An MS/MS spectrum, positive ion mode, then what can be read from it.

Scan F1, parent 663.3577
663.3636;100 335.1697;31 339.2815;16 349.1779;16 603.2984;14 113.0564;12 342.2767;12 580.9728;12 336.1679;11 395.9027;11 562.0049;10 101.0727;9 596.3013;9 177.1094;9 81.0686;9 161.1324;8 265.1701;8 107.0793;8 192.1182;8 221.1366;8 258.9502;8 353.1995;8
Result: By mass alone: 161.1324 C12H17+. Elutes at 5.5 min.

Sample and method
Organism: Homo sapiens
Instrument: maXis impact HD
Study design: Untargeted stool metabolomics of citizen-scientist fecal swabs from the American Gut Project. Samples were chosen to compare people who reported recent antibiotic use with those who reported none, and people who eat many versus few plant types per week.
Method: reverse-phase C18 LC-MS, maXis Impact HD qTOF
Extract: 90% ethanol-water
Material: stool (fecal swab)
Study: American Gut Phase 1 - Metabolomics
